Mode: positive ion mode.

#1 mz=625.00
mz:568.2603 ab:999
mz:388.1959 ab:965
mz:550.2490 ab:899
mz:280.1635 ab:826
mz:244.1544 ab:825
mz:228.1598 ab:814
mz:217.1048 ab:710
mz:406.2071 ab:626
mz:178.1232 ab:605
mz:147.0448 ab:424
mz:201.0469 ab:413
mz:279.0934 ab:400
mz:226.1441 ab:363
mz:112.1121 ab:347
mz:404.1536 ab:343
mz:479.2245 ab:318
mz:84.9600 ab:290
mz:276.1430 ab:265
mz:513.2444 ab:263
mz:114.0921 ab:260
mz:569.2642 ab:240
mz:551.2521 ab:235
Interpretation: Likely inorganic or metal-containing ion. This scan alone may not settle the call. Confidence 0.78. Elutes at 149 s.

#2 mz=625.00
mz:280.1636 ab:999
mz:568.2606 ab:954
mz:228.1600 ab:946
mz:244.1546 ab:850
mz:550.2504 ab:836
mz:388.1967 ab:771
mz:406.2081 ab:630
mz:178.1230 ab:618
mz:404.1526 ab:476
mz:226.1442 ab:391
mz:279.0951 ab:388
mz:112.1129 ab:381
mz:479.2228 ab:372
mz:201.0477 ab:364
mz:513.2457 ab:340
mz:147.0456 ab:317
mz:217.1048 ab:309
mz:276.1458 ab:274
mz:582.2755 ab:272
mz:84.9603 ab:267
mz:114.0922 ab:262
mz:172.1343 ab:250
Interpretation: Likely inorganic or metal-containing ion. This scan alone may not settle the call. Confidence 0.78. Elutes at 149 s.

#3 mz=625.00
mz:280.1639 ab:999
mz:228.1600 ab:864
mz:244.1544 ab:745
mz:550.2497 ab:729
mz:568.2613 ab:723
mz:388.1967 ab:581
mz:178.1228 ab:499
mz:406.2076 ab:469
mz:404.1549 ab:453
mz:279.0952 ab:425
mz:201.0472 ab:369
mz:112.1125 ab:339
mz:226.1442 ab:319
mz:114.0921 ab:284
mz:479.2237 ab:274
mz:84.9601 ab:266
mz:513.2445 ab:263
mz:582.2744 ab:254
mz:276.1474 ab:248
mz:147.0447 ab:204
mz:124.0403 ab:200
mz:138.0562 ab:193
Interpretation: Likely inorganic or metal-containing ion. This scan alone may not settle the call. Confidence 0.78. Elutes at 149 s.

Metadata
Source given for the study: cover crops
This injection: setting: hydroponic; material: root exudate; method: UPLC T3 column, positive mode, Q-TOF DIA
Title: CoverCrop RootExudates LCMS/MS DIA
Accession: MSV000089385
